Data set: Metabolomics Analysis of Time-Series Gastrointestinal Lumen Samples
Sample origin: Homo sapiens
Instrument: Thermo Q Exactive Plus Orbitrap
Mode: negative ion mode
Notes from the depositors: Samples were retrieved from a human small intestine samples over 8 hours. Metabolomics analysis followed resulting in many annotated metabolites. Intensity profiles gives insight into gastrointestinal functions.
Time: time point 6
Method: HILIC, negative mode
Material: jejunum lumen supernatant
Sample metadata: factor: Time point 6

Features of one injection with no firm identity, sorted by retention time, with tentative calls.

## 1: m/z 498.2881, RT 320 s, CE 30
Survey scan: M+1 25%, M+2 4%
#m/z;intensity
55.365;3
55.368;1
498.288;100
Tentative composition C26H44NO6S-. A better scan would help confirm this.

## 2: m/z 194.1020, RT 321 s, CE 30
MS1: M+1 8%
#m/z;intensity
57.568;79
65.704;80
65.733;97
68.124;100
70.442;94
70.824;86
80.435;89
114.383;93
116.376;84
Tentative composition C7H16NO5-. A better scan would help confirm this. Some main peaks are unassigned, so the spectrum may be mixed.

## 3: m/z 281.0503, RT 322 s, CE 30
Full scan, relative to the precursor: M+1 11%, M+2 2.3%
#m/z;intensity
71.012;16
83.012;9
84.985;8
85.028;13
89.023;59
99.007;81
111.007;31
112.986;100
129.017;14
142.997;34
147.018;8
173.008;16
Tentative composition C9H13O10-.
Possible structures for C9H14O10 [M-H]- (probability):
  2,3,5-trihydroxy-4-(2-hydroxypropanoyloxy)hexanedioic acid, CC(O)C(=O)OC(C(O)C(=O)O)C(O)C(O)C(=O)O: 6%
  O=C(O)CC(O)(CC(=O)OC(O)C(O)CO)C(=O)O: 4%
  O=C(O)C(C(=O)O)C1(O)OC(CO)C(O)C(O)C1O (in silico): 3%
  other: 87%

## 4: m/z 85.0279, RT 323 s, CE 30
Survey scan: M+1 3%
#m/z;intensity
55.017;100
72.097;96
Losses from the precursor: CH2O to 55.017. Ion C4H5O2-, likely [M-H]- of C4H6O2; structure open. A better scan would help confirm this.
Possible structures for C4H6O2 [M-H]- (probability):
  Methacrylic acid, C=C(C)C(=O)O: 31%
  1,4-Butynediol, OCC#CCO: 15%
  Crotonic acid, CC=CC(=O)O: 11%
  buta-2,3-diene-1,2-diol, C=C=C(O)CO: 6%
  Cyclopropane carboxylic acid, O=C(O)C1CC1: 4%
  other: 33%

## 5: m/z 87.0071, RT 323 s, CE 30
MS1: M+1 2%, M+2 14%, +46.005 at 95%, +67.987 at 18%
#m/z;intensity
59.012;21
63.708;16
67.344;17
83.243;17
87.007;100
Losses from the precursor: CO to 59.012. Tentative composition C3H3O3-. This ion alone may not settle the call.

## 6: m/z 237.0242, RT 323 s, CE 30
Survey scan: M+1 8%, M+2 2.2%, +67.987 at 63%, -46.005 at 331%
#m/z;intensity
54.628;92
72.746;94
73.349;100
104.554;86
The ion is C7H9O9-. This ion alone may not settle the call. Some main peaks are unassigned, so the spectrum may be mixed.

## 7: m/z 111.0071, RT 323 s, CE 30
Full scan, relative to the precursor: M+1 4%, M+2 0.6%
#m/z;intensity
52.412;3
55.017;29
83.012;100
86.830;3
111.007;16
Losses from the precursor: CO to 83.012. Ion C5H3O3-, likely [M-H]- of C5H4O3; structure open. A better scan would help confirm this.
Possible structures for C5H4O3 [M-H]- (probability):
  3-hydroxy-2H-pyran-2-one, O=c1occcc1O: 26%
  3-Hydroxy-4H-pyran-4-one, O=c1ccocc1O: 4%
  other: 70%

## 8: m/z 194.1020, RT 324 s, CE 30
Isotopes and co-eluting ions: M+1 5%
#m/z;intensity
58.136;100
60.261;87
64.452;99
Tentative composition C7H16NO5-. A better scan would help confirm this. Some main peaks are unassigned, so the spectrum may be mixed.

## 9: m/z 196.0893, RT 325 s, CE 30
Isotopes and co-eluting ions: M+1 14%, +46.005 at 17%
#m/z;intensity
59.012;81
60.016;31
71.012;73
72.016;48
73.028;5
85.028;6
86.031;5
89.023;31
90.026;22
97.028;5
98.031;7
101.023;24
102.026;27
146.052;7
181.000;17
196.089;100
Ion C7H15O6-, likely [M-H]- of C7H16O6; structure open. What was isolated is the M+1 isotope of that ion.

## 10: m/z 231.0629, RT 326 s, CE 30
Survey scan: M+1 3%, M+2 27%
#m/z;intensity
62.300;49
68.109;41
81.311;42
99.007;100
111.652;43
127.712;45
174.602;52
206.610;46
The ion is C7H16ClO6-. This ion alone may not settle the call. Some main peaks are unassigned, so the spectrum may be mixed.

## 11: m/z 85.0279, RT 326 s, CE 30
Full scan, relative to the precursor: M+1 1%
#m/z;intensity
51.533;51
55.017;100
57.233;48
Losses from the precursor: CH2O to 55.017. Ion C4H5O2-, likely [M-H]- of C4H6O2; structure open. A better scan would help confirm this.
Possible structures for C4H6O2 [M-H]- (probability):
  Methacrylic acid, C=C(C)C(=O)O: 31%
  1,4-Butynediol, OCC#CCO: 15%
  Crotonic acid, CC=CC(=O)O: 11%
  buta-2,3-diene-1,2-diol, C=C=C(O)CO: 6%
  Cyclopropane carboxylic acid, O=C(O)C1CC1: 4%
  other: 33%

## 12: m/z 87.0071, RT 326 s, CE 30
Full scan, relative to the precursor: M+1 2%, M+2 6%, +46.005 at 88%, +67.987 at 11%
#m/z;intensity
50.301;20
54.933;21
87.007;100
The ion is C3H3O3-. This ion alone may not settle the call.

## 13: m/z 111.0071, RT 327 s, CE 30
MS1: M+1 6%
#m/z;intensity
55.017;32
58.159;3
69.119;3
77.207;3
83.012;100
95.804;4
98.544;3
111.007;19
Losses from the precursor: CO to 83.012. Ion C5H3O3-, likely [M-H]- of C5H4O3; structure open. A better scan would help confirm this.
Possible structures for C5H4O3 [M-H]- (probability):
  3-hydroxy-2H-pyran-2-one, O=c1occcc1O: 26%
  3-Hydroxy-4H-pyran-4-one, O=c1ccocc1O: 4%
  other: 70%

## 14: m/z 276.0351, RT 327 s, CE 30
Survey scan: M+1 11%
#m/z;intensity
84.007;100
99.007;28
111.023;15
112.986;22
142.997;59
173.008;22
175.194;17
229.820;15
Low-mass fragments fit 142.997 C5H3O5-, 84.007 C3H2NO2-.

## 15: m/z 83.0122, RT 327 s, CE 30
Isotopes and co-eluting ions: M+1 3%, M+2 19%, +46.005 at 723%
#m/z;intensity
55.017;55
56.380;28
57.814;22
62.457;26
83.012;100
Losses from the precursor: CO to 55.017. Tentative composition C4H3O2-. Possibly formed in the source.

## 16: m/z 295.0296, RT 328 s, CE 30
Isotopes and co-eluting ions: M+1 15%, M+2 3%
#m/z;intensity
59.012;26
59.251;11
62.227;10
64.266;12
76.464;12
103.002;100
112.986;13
Ion C9H11O11-, likely [M-H]- of C9H12O11; structure open. A better scan would help confirm this.
